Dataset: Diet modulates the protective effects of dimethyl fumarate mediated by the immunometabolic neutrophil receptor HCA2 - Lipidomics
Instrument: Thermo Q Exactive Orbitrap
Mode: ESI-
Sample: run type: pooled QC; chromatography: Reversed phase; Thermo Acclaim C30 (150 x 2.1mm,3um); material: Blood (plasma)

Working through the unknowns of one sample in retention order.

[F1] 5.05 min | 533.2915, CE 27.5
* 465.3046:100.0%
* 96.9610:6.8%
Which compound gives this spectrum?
[M-H+HCOONa]- of C27H46O4S; probably cholesterol sulfate, CC(C)CCCC(C)C1CCC2C3CC=C4CC(OS(=O)(=O)O)CCC4(C)C3CCC12C or a near isomer. This ion alone may not settle the call.
Assigned peaks: 96.9610 HO4S-

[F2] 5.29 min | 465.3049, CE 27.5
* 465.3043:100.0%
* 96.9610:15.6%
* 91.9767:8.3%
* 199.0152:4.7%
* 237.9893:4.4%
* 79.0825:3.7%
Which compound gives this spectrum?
[M-H]- of C27H46O4S; probably cholesterol sulfate, CC(C)CCCC(C)C1CCC2C3CC=C4CC(OS(=O)(=O)O)CCC4(C)C3CCC12C or a near isomer.

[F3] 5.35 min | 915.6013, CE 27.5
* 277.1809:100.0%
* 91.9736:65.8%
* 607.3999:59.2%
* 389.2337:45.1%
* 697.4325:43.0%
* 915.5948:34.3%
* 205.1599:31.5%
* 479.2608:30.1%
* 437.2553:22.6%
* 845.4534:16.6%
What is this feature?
[M-H]- of C56H84O10; a weak lead is CC(C)(C)c1cc(CCC(=O)OCC(CO)(COC(=O)CCc2cc(C(C)(C)C)c(O)c(C(C)(C)C)c2)COC(=O)CCc2cc(C(C)(C)C)c(O)c(C(C)(C)C)c2)cc(C(C)(C)C)c1O or something close to it.
Possible structures for C56H84O10 [M-H]- (probability): CC(C)(C)c1cc(CCC(=O)OCC(CO)(COC(=O)CCc2cc(C(C)(C)C)c(O)c(C(C)(C)C)c2)COC(=O)CCc2cc(C(C)(C)C)c(O)c(C(C)(C)C)c2)cc(C(C)(C)C)c1O: 0.42; none of these: 0.58
Assigned peaks: 915.5948 C56H83O10- (precursor); 697.4325 C41H61O9-; 607.3999 C38H55O6-; 479.2608 C33H35O3-; 437.2553 C24H37O7-; 389.2337 C23H33O5-; 277.1809 C17H25O3-; 205.1599 C14H21O-

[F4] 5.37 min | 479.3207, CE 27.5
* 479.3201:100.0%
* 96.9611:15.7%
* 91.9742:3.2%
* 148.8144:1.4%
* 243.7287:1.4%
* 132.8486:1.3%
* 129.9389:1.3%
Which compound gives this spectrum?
[M-H]- of C28H48O4S; probably CC(C)C(C)CCC(C)C1CCC2C3CC=C4CC(OS(=O)(=O)O)CCC4(C)C3CCC12C or a near isomer.
Possible structures for C28H48O4S [M-H]- (probability): CC(C)C(C)CCC(C)C1CCC2C3CC=C4CC(OS(=O)(=O)O)CCC4(C)C3CCC12C: 0.16; CC1CCC2(C)C(=CCC3C2CCC2(C)C(C(C)CCC(OS(=O)(=O)O)C(C)C)CCC32)C1: 0.06; CC(C)CCCC(C)C1CCC2C1(C)CCC1C3(C)CCC(OS(=O)(=O)O)CC3=CCC12C: 0.06; C=C(CCC(C)C1CCC2C3CCC4CC(OS(=O)(=O)O)CCC4(C)C3CCC12C)C(C)C: 0.05; none of these: 0.67
Assigned peaks: 479.3201 C28H47O4S- (precursor); 96.9611 HO4S-

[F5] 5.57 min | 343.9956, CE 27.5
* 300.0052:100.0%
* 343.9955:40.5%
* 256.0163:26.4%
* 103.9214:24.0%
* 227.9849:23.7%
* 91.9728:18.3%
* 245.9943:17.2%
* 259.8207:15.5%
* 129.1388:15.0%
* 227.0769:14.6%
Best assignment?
Tentative formulas, best first: C13H15BrNO3S- 0.10. Mass differences fit CO2 to 300.0052.

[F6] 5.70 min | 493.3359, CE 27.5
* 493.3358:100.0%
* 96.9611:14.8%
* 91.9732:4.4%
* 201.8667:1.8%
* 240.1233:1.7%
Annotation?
[M-H]- of C29H50O4S; probably beta-Sitosteryl sulfate, CCC(CCC(C)C1CCC2C3CC=C4CC(OS(=O)(=O)O)CCC4(C)C3CCC12C)C(C)C or a near isomer.
Possible structures for C29H50O4S [M-H]- (probability): beta-Sitosteryl sulfate, CCC(CCC(C)C1CCC2C3CC=C4CC(OS(=O)(=O)O)CCC4(C)C3CCC12C)C(C)C: 0.35; CCC(CCC(C)C1CCC2C3=CCC4CC(OS(=O)(=O)O)CCC4(C)C3CCC21C)C(C)C: 0.14; CC(C)CCCC(C)C1CCC2(C)C3CC=C4CC(OS(=O)(=O)O)CCC4(C)C3(C)CCC12C: 0.08; CCC(CCC(C)C1CCC2C3C=CC4CC(OS(=O)(=O)O)CCC4(C)C3CCC12C)C(C)C: 0.05; none of these: 0.38
Assigned peaks: 493.3358 C29H49O4S- (precursor); 96.9611 HO4S-

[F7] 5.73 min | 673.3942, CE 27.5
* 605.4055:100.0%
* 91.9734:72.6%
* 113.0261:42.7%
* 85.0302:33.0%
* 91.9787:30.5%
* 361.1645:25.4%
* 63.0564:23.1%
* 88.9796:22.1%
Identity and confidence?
C36H58NaO10-; most likely C35H58O8 as [M-H+HCOONa]-. No structure assigned. This ion alone may not settle the call.
Assigned peaks: 113.0261 C5H5O3-; 85.0302 C4H5O2-

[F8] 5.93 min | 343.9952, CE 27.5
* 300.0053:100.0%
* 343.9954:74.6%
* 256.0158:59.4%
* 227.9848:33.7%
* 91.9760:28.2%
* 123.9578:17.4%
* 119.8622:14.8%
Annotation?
Tentative formulas, best first: C8H12NO10P2- 0.53; C7H11N3O9PS- 0.25. The first would be C8H13NO10P2 as [M-H]-. If C8H12NO10P2-: fragments: 300.0053 C7H12NO8P2-, 256.0158 C6H12NO6P2-, 227.9848 C4H8NO6P2-. Mass differences fit CO2 to 300.0053.

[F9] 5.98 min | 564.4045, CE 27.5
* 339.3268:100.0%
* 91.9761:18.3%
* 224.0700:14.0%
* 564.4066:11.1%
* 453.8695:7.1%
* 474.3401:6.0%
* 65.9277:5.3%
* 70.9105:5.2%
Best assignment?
Tentative formulas, best first: C29H59NO7P- 0.72. If C29H59NO7P-: fragments: 474.3401 C25H49NO5P-, 339.3268 C22H43O2-, 224.0700 C7H15NO5P-.

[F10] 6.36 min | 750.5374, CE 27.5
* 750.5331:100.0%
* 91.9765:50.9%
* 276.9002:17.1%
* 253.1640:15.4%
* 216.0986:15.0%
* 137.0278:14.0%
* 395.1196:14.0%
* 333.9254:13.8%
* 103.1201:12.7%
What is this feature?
Ion formula probably C39H76NO12-. This ion alone may not settle the call.
Assigned peaks: 750.5331 C39H76NO12- (precursor); 395.1196 C15H23O12-

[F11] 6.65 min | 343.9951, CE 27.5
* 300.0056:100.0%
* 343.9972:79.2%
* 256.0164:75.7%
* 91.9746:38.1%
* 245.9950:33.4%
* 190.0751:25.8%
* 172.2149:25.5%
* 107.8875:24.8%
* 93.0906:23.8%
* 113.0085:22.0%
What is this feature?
Ion formula probably C14H6ClF3NO4-.
Possible structures for C14H7ClF3NO4 [M-H]- (probability): C=C(C#CC1(C(F)(F)F)OC(=O)Nc2ccc(Cl)cc21)C(=O)O (in silico): 0.11; none of these: 0.89
Assigned peaks: 343.9972 C14H6ClF3NO4- (precursor); 300.0056 C13H6ClF3NO2-; 256.0164 C12H6ClF3N-

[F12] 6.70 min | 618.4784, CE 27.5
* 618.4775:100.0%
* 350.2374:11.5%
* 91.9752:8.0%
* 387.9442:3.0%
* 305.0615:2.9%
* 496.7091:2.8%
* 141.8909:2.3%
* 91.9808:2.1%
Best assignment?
C34H68NO6S-; most likely C34H69NO6S as [M-H]-. No structure assigned. A better scan would help confirm this.
Possible structures for C34H69NO6S [M-H]- (probability): Sulfobacin A, CC(C)CCCCCCCCCCCC(O)CC(=O)NC(CS(=O)(=O)O)C(O)CCCCCCCCCCCC(C)C: 0.35; none of these: 0.65
Assigned peaks: 618.4775 C34H68NO6S- (precursor); 350.2374 C17H36NO4S-; 91.9808 CH2NO2S-

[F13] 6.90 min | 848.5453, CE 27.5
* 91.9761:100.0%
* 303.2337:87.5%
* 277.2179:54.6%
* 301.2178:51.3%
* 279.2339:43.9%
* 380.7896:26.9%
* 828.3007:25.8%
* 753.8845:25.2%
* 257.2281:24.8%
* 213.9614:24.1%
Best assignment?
Ion formula probably C47H79NO10P-.
Assigned peaks: 303.2337 C20H31O2-; 301.2178 C20H29O2-; 279.2339 C18H31O2-; 277.2179 C18H29O2-; 257.2281 C19H29-

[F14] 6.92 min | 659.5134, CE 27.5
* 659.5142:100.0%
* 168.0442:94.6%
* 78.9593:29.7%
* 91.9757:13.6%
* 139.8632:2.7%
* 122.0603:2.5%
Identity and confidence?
C36H72N2O6P-; most likely C36H73N2O6P as [M-H]-. No structure assigned.
Assigned peaks: 659.5142 C36H72N2O6P- (precursor); 168.0442 C4H11NO4P-; 78.9593 O3P-

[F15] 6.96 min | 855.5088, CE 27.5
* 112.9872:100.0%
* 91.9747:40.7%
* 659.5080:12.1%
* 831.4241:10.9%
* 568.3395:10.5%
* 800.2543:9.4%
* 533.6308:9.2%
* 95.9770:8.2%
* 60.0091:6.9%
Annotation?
Probably PI 36:5, C45H77O13P, as [M-H]-. A better scan would help confirm this.
Assigned peaks: 112.9872 C4HO4-

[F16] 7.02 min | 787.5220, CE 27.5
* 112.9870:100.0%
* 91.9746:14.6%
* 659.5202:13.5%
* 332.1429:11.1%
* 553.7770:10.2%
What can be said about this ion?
Ion formula probably C39H77N2NaO10P-. This ion alone may not settle the call.
Assigned peaks: 112.9870 C2H2NaO4-

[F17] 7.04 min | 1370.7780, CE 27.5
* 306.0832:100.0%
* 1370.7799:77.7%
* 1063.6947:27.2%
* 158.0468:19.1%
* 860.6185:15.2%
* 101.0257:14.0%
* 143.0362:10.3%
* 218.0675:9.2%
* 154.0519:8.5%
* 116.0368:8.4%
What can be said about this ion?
[M-H]- of C65H117N3O27; a weak lead is CCCCCCCCCCCCCC=CC(O)C(COC1OC(CO)C(OC2OC(CO)C(OC3OC(CO)C(O)C(O)C3NC(C)=O)C(OC3(C(=O)O)CC(O)C(NC(=O)CO)C(C(O)C(O)CO)O3)C2O)C(O)C1O)NC(=O)CCCCCCCCCCCCCCC or something close to it.
Possible structures for C65H117N3O27 [M-H]- (probability): CCCCCCCCCCCCCC=CC(O)C(COC1OC(CO)C(OC2OC(CO)C(OC3OC(CO)C(O)C(O)C3NC(C)=O)C(OC3(C(=O)O)CC(O)C(NC(=O)CO)C(C(O)C(O)CO)O3)C2O)C(O)C1O)NC(=O)CCCCCCCCCCCCCCC: 0.41; GM2 t18:0/16:1, CCCCCCC=CCCCCCCCC(=O)NC(COC1OC(CO)C(OC2OC(CO)C(OC3OC(CO)C(O)C(O)C3NC(C)=O)C(OC3(C(=O)O)CC(O)C(NC(C)=O)C(C(O)C(O)CO)O3)C2O)C(O)C1O)C(O)C(O)CCCCCCCCCCCCCC: 0.08; none of these: 0.51
Assigned peaks: 1370.7799 C65H116N3O27- (precursor); 306.0832 C11H16NO9-; 218.0675 C8H12NO6-; 158.0468 C6H8NO4-; 154.0519 C7H8NO3-; 143.0362 C6H7O4-; 116.0368 C4H6NO3-; 101.0257 C4H5O3-

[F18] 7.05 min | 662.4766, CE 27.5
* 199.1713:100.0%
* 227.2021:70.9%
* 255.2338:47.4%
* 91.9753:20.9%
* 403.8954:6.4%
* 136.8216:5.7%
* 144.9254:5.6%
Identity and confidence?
[M-H]- of C35H70NO8P; a weak lead is CCCCCCCCCCCCCCC(=O)OCC(COP(=O)(O)OCCCN)OC(=O)CCCCCCCCCCCCC or something close to it.
Assigned peaks: 255.2338 C16H31O2-; 227.2021 C14H27O2-; 199.1713 C12H23O2-

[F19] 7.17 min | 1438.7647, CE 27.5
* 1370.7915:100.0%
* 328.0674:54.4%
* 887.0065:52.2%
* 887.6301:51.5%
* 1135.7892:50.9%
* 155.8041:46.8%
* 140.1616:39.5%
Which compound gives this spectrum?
[M-H+HCOONa]- of C65H117N3O27; a weak lead is CCCCCCCCCCCCCC=CC(O)C(COC1OC(CO)C(OC2OC(CO)C(OC3OC(CO)C(O)C(O)C3NC(C)=O)C(OC3(C(=O)O)CC(O)C(NC(=O)CO)C(C(O)C(O)CO)O3)C2O)C(O)C1O)NC(=O)CCCCCCCCCCCCCCC or something close to it. This ion alone may not settle the call.

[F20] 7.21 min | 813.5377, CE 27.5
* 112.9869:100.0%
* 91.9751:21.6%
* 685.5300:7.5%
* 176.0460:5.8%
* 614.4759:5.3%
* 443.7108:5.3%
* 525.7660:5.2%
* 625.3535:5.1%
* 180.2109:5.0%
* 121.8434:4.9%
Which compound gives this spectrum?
Ion formula probably C41H79N2NaO10P-. This ion alone may not settle the call.
Assigned peaks: 625.3535 C31H55NaO9P-; 176.0460 C4H12NNaO3P-; 112.9869 C2H2NaO4-

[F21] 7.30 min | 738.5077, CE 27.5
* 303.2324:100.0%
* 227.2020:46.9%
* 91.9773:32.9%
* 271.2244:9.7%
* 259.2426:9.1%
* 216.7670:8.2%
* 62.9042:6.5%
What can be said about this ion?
C41H73NO8P-; most likely C41H74NO8P as [M-H]-. No structure assigned.
Possible structures for C41H74NO8P [M-H]- (probability): CCC=CCC=CCC=CCC=CCCCCCCC(=O)OC(COC(=O)CCCCCCCCCCCCC)COP(=O)(O)OCCN(C)C: 0.26; CCC=CCC=CCC=CCC=CCCCCCCC(=O)OCC(COP(=O)(O)OCCN(C)C)OC(=O)CCCCCCCCCCCCC: 0.20; none of these: 0.54
Assigned peaks: 303.2324 C20H31O2-; 259.2426 C19H31-; 227.2020 C14H27O2-

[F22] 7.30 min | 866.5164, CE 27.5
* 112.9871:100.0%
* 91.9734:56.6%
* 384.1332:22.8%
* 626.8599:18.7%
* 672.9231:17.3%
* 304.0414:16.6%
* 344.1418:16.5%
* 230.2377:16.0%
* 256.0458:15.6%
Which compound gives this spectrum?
Ion formula probably C44H78NNaO12P-. This ion alone may not settle the call.

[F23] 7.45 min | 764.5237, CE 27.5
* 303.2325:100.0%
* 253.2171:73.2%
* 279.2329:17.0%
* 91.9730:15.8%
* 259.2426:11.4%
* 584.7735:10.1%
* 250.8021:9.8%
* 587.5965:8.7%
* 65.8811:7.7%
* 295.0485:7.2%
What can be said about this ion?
C43H75NO8P-; most likely C43H76NO8P as [M-H]-. No structure assigned.
Possible structures for C43H76NO8P [M-H]- (probability): CCCCCC=CCC=CCC=CCC=CCCCC(=O)OC(COC(=O)CCCCCCCC=CCCCCCC)COP(=O)(O)OCCN(C)C: 0.29; CCCCCC=CCC=CCC=CCC=CCCCC(=O)OCC(COP(=O)(O)OCCN(C)C)OC(=O)CCCCCCCC=CCCCCCC: 0.17; none of these: 0.54
Assigned peaks: 303.2325 C20H31O2-; 279.2329 C18H31O2-; 259.2426 C19H31-; 253.2171 C16H29O2-

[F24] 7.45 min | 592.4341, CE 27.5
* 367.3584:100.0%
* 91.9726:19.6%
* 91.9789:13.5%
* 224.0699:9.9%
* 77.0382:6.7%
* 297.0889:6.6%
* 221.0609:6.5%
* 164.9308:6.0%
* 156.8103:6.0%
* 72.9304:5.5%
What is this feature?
Ion formula probably C31H63NO7P-.
Possible structures for C31H64NO7P [M-H]- (probability): CCCCCCCCCCCCCCCCCCCCCCCC(=O)OCC(O)COP(=O)(O)OCCN(C)C: 0.42; none of these: 0.58
Assigned peaks: 367.3584 C24H47O2-; 224.0699 C7H15NO5P-

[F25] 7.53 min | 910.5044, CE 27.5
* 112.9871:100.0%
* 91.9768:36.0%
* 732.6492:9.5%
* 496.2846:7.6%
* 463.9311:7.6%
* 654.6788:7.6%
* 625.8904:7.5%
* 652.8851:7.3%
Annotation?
Tentatively the lipid PE 38:5;O2 (C43H76NO10P, [M+CF3COO]-). This ion alone may not settle the call.

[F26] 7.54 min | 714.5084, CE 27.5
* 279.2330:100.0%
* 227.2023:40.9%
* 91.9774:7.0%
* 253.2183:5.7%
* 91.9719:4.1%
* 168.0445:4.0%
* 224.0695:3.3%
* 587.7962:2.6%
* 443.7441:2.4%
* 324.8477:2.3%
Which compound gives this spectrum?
C39H73NO8P-; most likely C39H74NO8P as [M-H]-. No structure assigned.
Possible structures for C39H74NO8P [M-H]- (probability): CCCCCC=CCC=CCCCCCCCC(=O)OC(COC(=O)CCCCCCCCCCCCC)COP(=O)(O)OCCN(C)C: 0.26; CCCCCC=CCC=CCCCCCCCC(=O)OCC(COP(=O)(O)OCCN(C)C)OC(=O)CCCCCCCCCCCCC: 0.22; none of these: 0.52
Assigned peaks: 279.2330 C18H31O2-; 253.2183 C16H29O2-; 227.2023 C14H27O2-

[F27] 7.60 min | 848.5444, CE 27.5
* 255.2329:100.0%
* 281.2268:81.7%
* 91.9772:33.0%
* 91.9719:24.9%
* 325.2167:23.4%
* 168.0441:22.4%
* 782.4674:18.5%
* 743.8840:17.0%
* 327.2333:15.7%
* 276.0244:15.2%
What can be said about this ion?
Probably PC 38:7, C46H78NO8P, as [M+HCOO]-.
Assigned peaks: 255.2329 C16H31O2-; 168.0441 C4H11NO4P-

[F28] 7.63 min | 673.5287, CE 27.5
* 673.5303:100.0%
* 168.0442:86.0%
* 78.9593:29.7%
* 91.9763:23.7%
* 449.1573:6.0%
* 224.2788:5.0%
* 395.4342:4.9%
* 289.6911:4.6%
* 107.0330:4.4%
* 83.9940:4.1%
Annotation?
C37H74N2O6P-; most likely C37H75N2O6P as [M-H]-. No structure assigned.
Assigned peaks: 673.5303 C37H74N2O6P- (precursor); 168.0442 C4H11NO4P-; 78.9593 O3P-

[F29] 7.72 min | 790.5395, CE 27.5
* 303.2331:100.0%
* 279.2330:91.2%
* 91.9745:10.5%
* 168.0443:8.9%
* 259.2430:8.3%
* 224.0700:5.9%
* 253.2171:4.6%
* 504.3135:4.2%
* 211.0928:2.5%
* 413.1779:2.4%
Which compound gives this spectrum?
C45H77NO8P-; most likely C45H78NO8P as [M-H]-. No structure assigned.
Possible structures for C45H78NO8P [M-H]- (probability): PE-NMe2(20:4(5Z,8Z,11Z,14Z)/18:2(9Z,12Z)), CCCCCC=CCC=CCC=CCC=CCCCC(=O)OCC(COP(=O)(O)OCCN(C)C)OC(=O)CCCCCCCC=CCC=CCCCCC: 0.30; PE-NMe2(18:2(9Z,12Z)/20:4(5Z,8Z,11Z,14Z)), CCCCCC=CCC=CCC=CCC=CCCCC(=O)OC(COC(=O)CCCCCCCC=CCC=CCCCCC)COP(=O)(O)OCCN(C)C: 0.29; none of these: 0.41
Assigned peaks: 504.3135 C25H47NO7P-; 303.2331 C20H31O2-; 279.2330 C18H31O2-; 259.2430 C19H31-; 253.2171 C16H29O2-; 224.0700 C7H15NO5P-; 168.0443 C4H11NO4P-

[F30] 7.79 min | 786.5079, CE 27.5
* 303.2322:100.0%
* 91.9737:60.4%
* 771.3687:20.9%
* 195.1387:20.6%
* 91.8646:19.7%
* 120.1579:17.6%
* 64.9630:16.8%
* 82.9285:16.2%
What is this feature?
Probably PE 40:8, C45H74NO8P, as [M-H]-.
